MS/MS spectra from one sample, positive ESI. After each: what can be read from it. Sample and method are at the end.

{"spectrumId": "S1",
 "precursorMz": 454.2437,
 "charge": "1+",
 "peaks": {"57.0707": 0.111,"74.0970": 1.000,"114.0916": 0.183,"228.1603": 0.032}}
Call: Low-mass fragments fit 114.0916 C6H12NO+, 74.0970 C4H12N+. Candidate ion formulas, none certain: C23H36NO8+ 0.69. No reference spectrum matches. Elutes at 4.9 min.

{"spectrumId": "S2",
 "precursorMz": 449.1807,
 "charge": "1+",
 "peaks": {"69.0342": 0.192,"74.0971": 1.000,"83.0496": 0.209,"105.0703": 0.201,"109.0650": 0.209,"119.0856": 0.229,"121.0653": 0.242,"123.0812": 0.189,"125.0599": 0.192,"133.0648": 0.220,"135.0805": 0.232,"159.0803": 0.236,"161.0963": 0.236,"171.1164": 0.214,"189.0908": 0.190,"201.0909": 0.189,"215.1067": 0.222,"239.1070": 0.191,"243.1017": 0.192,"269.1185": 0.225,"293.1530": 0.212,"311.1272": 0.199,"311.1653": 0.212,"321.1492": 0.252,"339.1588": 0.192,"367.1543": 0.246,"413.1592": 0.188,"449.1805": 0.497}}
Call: Ion formula probably C23H29O9+. Elutes at 4.7 min.
Peaks:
  449.1805 C23H29O9+ precursor
  367.1543 C22H23O5+ (loss of CH6O4)
  321.1492 C21H21O3+ (loss of C2H8O6)
  311.1653 C20H23O3+ (loss of C3H6O6)
  269.1185 C17H17O3+ (loss of C6H12O6)
  243.1017 C15H15O3+
  239.1070 C16H15O2+
  215.1067 C14H15O2+
  201.0909 C13H13O2+
  189.0908 C12H13O2+
  161.0963 C11H13O+
  159.0803 C11H11O+
  135.0805 C9H11O+
  133.0648 C9H9O+
  125.0599 C7H9O2+
  123.0812 C8H11O+
  121.0653 C8H9O+
  119.0856 C9H11+
  109.0650 C7H9O+
  105.0703 C8H9+
  83.0496 C5H7O+
  69.0342 C4H5O+

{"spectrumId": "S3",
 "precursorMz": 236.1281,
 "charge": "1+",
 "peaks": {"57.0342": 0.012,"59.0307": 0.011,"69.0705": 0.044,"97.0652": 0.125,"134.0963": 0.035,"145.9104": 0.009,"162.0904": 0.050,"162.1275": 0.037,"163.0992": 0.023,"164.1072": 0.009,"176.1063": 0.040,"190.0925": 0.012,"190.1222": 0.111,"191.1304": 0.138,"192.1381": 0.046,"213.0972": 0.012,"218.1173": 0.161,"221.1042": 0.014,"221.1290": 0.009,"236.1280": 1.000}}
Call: The ion is C13H18NO3+. Elutes at 4.9 min.
Peaks:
  236.1280 C13H18NO3+ precursor
  192.1381 C12H18NO+ (loss of CO2)
  191.1304 C12H17NO+•
  164.1072 C10H14NO+ (loss of C3H4O2)
  163.0992 C10H13NO+•
  162.1275 C11H16N+ (loss of C2H2O3)
  134.0963 C9H12N+ (loss of C4H6O3)
  97.0652 C6H9O+ (loss of C7H9NO2)
  69.0705 C5H9+ (loss of C8H9NO3)
  57.0342 C3H5O+ (loss of C10H13NO2)

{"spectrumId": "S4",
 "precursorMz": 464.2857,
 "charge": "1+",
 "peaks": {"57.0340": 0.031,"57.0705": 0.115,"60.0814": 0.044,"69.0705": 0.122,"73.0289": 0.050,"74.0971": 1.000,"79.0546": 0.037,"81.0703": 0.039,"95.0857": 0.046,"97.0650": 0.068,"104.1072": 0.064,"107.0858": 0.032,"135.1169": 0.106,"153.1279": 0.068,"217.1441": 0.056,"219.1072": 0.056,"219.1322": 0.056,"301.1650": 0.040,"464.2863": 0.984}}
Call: Candidate ion formulas, none certain: C22H42NO9+ 0.82. Assuming C22H42NO9+: assigned ions: 301.1650 C15H25O6+, 217.1441 C11H21O4+, 153.1279 C10H17O+, 135.1169 C10H15+, 97.0650 C6H9O+, 95.0857 C7H11+, 73.0289 C3H5O2+, 69.0705 C5H9+, 57.0705 C4H9+. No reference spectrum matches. Elutes at 5.0 min.

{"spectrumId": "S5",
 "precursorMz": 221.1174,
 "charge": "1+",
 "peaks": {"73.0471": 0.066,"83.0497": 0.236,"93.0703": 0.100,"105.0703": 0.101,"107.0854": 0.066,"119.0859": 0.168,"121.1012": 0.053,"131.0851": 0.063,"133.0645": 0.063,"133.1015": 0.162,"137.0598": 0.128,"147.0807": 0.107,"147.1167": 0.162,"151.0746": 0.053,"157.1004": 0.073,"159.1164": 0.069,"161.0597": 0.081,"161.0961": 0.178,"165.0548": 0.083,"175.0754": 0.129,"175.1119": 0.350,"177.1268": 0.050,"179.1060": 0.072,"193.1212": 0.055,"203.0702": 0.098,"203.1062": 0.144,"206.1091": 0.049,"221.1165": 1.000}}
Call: Losses from the precursor: CH2O2 to 175.1119, C2H6O to 175.0754, C2H4O2 to 161.0961, C2H2O3 to 147.1167. Low-mass fragments fit 147.0807 C10H11O+, 133.1015 C10H13+, 121.1012 C9H13+, 119.0859 C9H11+, 105.0703 C8H9+, 93.0703 C7H9+, 83.0497 C5H7O+. No confident formula. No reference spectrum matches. Elutes at 4.8 min.

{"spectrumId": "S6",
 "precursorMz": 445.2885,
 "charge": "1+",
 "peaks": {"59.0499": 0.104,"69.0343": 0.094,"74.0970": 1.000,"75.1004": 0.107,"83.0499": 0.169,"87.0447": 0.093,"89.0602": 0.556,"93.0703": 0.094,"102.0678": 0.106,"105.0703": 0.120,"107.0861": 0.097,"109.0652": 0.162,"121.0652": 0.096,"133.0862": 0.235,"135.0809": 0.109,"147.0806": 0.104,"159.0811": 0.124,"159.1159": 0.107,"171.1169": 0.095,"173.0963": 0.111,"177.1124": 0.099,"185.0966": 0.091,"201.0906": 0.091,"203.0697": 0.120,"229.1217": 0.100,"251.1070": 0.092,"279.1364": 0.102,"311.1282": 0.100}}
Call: Low-mass fragments fit 173.0963 C12H13O+, 147.0806 C10H11O+, 135.0809 C9H11O+, 133.0862 C6H13O3+, 121.0652 C8H9O+, 109.0652 C7H9O+, 107.0861 C8H11+, 105.0703 C8H9+, 93.0703 C7H9+, 89.0602 C4H9O2+, 87.0447 C4H7O2+, 83.0499 C5H7O+, 74.0970 C4H12N+. Possible markers: 133.0862 (polyethylene glycol unit), 89.0602 (polyethylene glycol unit). No confident formula. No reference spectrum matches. Elutes at 4.7 min.

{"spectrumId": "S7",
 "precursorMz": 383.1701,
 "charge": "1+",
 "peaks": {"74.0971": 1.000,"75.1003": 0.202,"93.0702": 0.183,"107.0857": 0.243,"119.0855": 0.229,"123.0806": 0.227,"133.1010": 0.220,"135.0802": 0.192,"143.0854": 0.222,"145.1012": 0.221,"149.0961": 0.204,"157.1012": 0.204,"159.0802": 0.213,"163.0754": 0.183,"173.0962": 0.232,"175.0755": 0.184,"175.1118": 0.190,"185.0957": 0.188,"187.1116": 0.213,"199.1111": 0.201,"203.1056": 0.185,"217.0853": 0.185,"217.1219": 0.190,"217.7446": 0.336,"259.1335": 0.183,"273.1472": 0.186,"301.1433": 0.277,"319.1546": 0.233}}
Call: C19H27O8+; most likely C19H26O8 as [M+H]+. No structure assigned. Elutes at 5.0 min.
Peaks:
  319.1546 C18H23O5+ (loss of CH2O2 + H2O)
  259.1335 C16H19O3+ (loss of C3H8O5)
  187.1116 C13H15O+ (loss of C6H12O7)
  175.1118 C12H15O+
  175.0755 C11H11O2+
  173.0962 C12H13O+
  163.0754 C10H11O2+
  159.0802 C11H11O+
  157.1012 C12H13+
  149.0961 C10H13O+
  145.1012 C11H13+
  143.0854 C11H11+
  135.0802 C9H11O+
  133.1010 C10H13+
  123.0806 C8H11O+
  119.0855 C9H11+
  107.0857 C8H11+
  93.0702 C7H9+

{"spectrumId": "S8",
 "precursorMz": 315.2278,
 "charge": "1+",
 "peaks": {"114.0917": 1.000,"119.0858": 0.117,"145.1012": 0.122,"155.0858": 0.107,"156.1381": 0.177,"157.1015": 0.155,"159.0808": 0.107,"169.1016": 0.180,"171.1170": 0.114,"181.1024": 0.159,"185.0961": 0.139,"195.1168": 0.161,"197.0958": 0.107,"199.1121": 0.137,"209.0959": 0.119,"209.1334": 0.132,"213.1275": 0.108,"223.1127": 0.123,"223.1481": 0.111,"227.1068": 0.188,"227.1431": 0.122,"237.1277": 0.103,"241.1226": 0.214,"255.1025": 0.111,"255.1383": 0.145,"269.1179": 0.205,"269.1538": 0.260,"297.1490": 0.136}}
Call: C16H31N2O4+; most likely C16H30N2O4 as [M+H]+. No structure assigned. Much of the strong signal is not assigned to this ion. Elutes at 4.8 min.

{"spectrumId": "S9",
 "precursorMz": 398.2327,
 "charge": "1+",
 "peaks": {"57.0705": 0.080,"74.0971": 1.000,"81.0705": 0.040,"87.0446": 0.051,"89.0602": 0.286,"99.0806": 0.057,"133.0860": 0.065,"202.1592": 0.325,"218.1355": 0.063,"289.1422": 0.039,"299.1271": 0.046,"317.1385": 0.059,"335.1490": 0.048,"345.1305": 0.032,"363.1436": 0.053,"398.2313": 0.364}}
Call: Ion formula probably C24H32NO4+. Elutes at 5.2 min.
Peaks:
  398.2313 C24H32NO4+ precursor
  202.1592 C14H20N+ (loss of C10H12O4)
  99.0806 C6H11O+
  87.0446 C4H7O2+
  81.0705 C6H9+
  74.0971 C4H12N+
  57.0705 C4H9+

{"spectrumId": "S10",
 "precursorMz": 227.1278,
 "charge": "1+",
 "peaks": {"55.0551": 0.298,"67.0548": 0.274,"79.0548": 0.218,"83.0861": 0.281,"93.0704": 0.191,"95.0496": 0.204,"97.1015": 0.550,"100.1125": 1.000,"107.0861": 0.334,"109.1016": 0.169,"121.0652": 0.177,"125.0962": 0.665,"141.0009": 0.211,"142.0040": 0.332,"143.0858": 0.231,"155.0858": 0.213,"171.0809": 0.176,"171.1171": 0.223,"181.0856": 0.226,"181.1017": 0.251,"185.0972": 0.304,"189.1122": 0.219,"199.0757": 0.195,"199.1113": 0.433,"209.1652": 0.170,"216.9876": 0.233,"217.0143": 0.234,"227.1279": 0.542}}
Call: C12H19O4+; most likely C12H18O4 as [M+H]+. No structure assigned. Elutes at 4.3 min.
Peaks:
  227.1279 C12H19O4+ precursor
  189.1122 C9H17O4+ (loss of C3H2)
  181.0856 C10H13O3+ (loss of C2H6O)
  155.0858 C12H11+ (loss of H8O4)
  143.0858 C11H11+ (loss of CH8O4)
  125.0962 C8H13O+ (loss of C4H6O3)
  121.0652 C8H9O+ (loss of C4H10O3)
  109.1016 C8H13+ (loss of C4H6O4)
  107.0861 C8H11+ (loss of C4H8O4)
  97.1015 C7H13+ (loss of C5H6O4)
  95.0496 C6H7O+ (loss of C6H12O3)
  93.0704 C7H9+ (loss of C5H10O4)
  83.0861 C6H11+ (loss of C6H8O4)
  79.0548 C6H7+ (loss of C6H12O4)
  67.0548 C5H7+ (loss of C7H12O4)
  55.0551 C4H7+ (loss of C8H12O4)

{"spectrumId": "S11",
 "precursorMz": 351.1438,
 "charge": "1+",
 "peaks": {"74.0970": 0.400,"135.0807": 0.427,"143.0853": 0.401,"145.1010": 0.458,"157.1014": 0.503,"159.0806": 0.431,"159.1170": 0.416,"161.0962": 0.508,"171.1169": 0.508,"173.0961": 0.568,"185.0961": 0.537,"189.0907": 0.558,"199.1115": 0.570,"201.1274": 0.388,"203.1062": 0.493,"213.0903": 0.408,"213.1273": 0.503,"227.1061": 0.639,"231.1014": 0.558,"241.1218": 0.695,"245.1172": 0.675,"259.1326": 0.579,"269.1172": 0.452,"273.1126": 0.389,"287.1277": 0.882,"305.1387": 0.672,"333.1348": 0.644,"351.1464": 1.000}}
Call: C18H23O7+; most likely C18H22O7 as [M+H]+. No structure assigned. Elutes at 4.1 min.
Peaks:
  351.1464 C18H23O7+ precursor
  333.1348 C18H21O6+ (loss of H2O)
  305.1387 C17H21O5+ (loss of CH2O2)
  273.1126 C16H17O4+ (loss of C2H6O3)
  245.1172 C15H17O3+ (loss of C3H6O4)
  231.1014 C14H15O3+ (loss of C4H8O4)
  213.1273 C15H17O+ (loss of C3H6O6)
  201.1274 C14H17O+ (loss of C4H6O6)
  199.1115 C14H15O+ (loss of C4H8O6)
  189.0907 C12H13O2+ (loss of C6H10O5)
  185.0961 C13H13O+ (loss of C5H10O6)
  173.0961 C12H13O+ (loss of C6H10O6)
  171.1169 C13H15+ (loss of C5H8O7)
  161.0962 C11H13O+ (loss of C7H10O6)
  159.1170 C12H15+ (loss of C6H8O7)
  159.0806 C11H11O+ (loss of C7H12O6)
  157.1014 C12H13+ (loss of C6H10O7)
  145.1010 C11H13+
  143.0853 C11H11+
  135.0807 C9H11O+

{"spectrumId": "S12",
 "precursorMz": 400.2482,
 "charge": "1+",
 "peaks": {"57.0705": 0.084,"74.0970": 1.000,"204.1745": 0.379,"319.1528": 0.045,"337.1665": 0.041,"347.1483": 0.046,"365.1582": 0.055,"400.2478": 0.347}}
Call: Low-mass fragments fit 74.0970 C4H12N+, 57.0705 C4H9+. No confident formula. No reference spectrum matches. Elutes at 5.1 min.

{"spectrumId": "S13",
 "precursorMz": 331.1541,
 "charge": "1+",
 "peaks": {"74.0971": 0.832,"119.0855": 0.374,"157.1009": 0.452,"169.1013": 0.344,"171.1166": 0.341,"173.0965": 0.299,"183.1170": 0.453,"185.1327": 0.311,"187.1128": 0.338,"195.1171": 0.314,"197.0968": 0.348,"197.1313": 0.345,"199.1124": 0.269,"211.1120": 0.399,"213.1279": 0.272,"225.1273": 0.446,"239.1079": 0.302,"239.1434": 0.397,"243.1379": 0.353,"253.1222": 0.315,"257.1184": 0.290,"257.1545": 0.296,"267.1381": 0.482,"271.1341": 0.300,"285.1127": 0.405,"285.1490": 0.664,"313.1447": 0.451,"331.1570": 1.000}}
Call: C19H23O5+; most likely C19H22O5 as [M+H]+. No structure assigned. Elutes at 4.8 min.
Peaks:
  331.1570 C19H23O5+ precursor
  313.1447 C19H21O4+ (loss of H2O)
  285.1490 C18H21O3+ (loss of CH2O2)
  285.1127 C17H17O4+ (loss of C2H6O)
  271.1341 C17H19O3+ (loss of C2H4O2)
  267.1381 C18H19O2+ (loss of CH2O2 + H2O)
  257.1545 C17H21O2+ (loss of C2H2O3)
  257.1184 C16H17O3+ (loss of C3H6O2)
  253.1222 C17H17O2+ (loss of C2H6O3)
  243.1379 C16H19O2+ (loss of C3H4O3)
  239.1434 C17H19O+ (loss of C2H4O4)
  239.1079 C16H15O2+ (loss of C3H8O3)
  225.1273 C16H17O+ (loss of C3H6O4)
  213.1279 C15H17O+ (loss of C4H6O4)
  211.1120 C15H15O+ (loss of C4H8O4)
  199.1124 C14H15O+ (loss of C5H8O4)
  197.0968 C14H13O+ (loss of C5H10O4)
  195.1171 C15H15+ (loss of C4H8O5)
  187.1128 C13H15O+ (loss of C6H8O4)
  185.1327 C14H17+ (loss of C5H6O5)
  183.1170 C14H15+ (loss of C5H8O5)
  173.0965 C12H13O+ (loss of C7H10O4)
  171.1166 C13H15+ (loss of C6H8O5)
  169.1013 C13H13+ (loss of C6H10O5)
  157.1009 C12H13+ (loss of C7H10O5)
  119.0855 C9H11+

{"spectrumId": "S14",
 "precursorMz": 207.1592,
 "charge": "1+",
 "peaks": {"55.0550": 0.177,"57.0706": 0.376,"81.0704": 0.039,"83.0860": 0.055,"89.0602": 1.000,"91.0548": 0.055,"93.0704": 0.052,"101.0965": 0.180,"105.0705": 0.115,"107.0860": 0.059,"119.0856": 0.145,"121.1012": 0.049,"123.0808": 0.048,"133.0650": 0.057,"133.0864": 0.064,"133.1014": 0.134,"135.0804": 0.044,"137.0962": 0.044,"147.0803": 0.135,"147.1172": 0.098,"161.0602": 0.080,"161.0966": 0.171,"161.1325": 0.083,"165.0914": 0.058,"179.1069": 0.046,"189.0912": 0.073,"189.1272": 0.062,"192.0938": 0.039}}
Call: Likely Triethylene glycol monobutyl ether, CCCCOCCOCCOCCO or a close isomer (C10H22O4, [M+H]+). Likely class: Organooxygen compounds. Elutes at 4.4 min.
Peaks:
  137.0962 C9H13O+ (loss of CH10O3)
  133.0864 C6H13O3+ (loss of C4H10O)
  123.0808 C8H11O+ (loss of C2H12O3)
  121.1012 C9H13+ (loss of CH10O4)
  119.0856 C9H11+ (loss of CH12O4)
  107.0860 C8H11+ (loss of C2H12O4)
  105.0705 C8H9+ (loss of C2H14O4)
  101.0965 C6H13O+ (loss of C4H10O3)
  93.0704 C7H9+ (loss of C3H14O4)
  91.0548 C7H7+ (loss of C3H16O4)
  89.0602 C4H9O2+ (loss of C6H14O2)
  83.0860 C6H11+ (loss of C4H12O4)
  57.0706 C4H9+ (loss of C6H14O4)
  55.0550 C4H7+ (loss of C6H16O4)
Ranked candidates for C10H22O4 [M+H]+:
  36% Triethylene glycol monobutyl ether, CCCCOCCOCCOCCO
  64% something else

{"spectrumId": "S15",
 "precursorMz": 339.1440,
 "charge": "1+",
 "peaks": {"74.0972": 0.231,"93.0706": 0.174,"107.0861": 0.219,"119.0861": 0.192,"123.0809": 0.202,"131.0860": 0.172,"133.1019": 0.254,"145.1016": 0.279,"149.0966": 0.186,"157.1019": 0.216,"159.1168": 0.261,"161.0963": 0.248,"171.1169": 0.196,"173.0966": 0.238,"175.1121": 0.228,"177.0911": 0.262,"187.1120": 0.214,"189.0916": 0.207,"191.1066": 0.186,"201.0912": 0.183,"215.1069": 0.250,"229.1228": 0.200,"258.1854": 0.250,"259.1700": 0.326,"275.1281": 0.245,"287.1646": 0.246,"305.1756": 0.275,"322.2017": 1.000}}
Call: C17H23O7+; most likely C17H22O7 as [M+H]+. No structure assigned. Elutes at 5.3 min.
Peaks:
  275.1281 C16H19O4+ (loss of CH2O2 + H2O)
  229.1228 C15H17O2+ (loss of C2H6O5)
  215.1069 C14H15O2+ (loss of C3H8O5)
  201.0912 C13H13O2+ (loss of C4H10O5)
  191.1066 C12H15O2+ (loss of C5H8O5)
  189.0916 C12H13O2+ (loss of C5H10O5)
  187.1120 C13H15O+ (loss of C4H8O6)
  177.0911 C11H13O2+ (loss of C6H10O5)
  175.1121 C12H15O+ (loss of C5H8O6)
  173.0966 C12H13O+ (loss of C5H10O6)
  171.1169 C13H15+ (loss of C4H8O7)
  161.0963 C11H13O+ (loss of C6H10O6)
  159.1168 C12H15+ (loss of C5H8O7)
  157.1019 C12H13+ (loss of C5H10O7)
  149.0966 C10H13O+ (loss of C7H10O6)
  145.1016 C11H13+ (loss of C6H10O7)
  133.1019 C10H13+
  131.0860 C10H11+
  123.0809 C8H11O+
  119.0861 C9H11+
  107.0861 C8H11+
  93.0706 C7H9+

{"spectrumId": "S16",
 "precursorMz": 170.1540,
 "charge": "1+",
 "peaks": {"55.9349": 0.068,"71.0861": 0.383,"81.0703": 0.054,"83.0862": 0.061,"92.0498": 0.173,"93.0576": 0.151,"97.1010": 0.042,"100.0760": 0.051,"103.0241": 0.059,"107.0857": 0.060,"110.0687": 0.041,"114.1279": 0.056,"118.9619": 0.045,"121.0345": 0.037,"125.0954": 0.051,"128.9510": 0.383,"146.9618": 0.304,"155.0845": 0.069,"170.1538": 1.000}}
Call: The ion is C10H20NO+. May be an in-source fragment. Elutes at 4.9 min.

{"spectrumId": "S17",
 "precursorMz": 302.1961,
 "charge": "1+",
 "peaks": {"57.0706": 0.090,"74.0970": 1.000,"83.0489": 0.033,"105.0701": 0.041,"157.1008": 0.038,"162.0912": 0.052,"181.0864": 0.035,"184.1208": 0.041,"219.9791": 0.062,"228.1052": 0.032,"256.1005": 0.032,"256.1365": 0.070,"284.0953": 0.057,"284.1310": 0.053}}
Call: Low-mass fragments fit 74.0970 C4H12N+. Candidate ion formulas, none certain: C15H28NO5+ 0.17. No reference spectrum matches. Elutes at 4.4 min.

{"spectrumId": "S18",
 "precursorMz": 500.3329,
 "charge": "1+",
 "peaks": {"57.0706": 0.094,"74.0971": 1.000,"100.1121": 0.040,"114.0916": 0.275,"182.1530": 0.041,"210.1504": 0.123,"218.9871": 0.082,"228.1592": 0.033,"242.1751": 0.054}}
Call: The ion is C25H46N3O7+. Likely class: Fatty Acyls. This scan alone may not settle the call. Elutes at 5.2 min.
Peaks:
  242.1751 C13H24NO3+
  210.1504 C12H20NO2+
  114.0916 C6H12NO+
  74.0971 C4H12N+
  57.0706 C4H9+

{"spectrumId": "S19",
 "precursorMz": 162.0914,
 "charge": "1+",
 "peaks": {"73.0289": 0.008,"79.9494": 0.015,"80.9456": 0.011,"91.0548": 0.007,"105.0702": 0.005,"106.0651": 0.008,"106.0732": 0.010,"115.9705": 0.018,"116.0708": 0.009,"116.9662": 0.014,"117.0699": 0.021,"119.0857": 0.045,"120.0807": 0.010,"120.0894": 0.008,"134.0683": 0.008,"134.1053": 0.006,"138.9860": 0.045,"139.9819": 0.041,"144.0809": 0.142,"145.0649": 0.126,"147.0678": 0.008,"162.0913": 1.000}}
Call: C10H12NO+; most likely C10H11NO as [M+H]+. No structure assigned. Elutes at 4.9 min.
Peaks:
  162.0913 C10H12NO+ precursor
  145.0649 C10H9O+ (loss of NH3)
  144.0809 C10H10N+ (loss of H2O)
  120.0807 C8H10N+ (loss of C2H2O)
  119.0857 C9H11+ (loss of HNCO)
  117.0699 C9H9+ (loss of CH3NO)
  106.0651 C7H8N+ (loss of C3H4O)
  91.0548 C7H7+ (loss of C3H5NO)

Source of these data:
Source given for the study: environmental samples
Instrument: Q Exactive HF
Preparation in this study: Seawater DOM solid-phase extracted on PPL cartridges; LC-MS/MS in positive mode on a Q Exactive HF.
Run details: method: LC-MS/MS positive mode, Q Exactive HF; extract: PPL solid-phase extraction; material: seawater dissolved organic matter; setting: incubation experiment E1
Study: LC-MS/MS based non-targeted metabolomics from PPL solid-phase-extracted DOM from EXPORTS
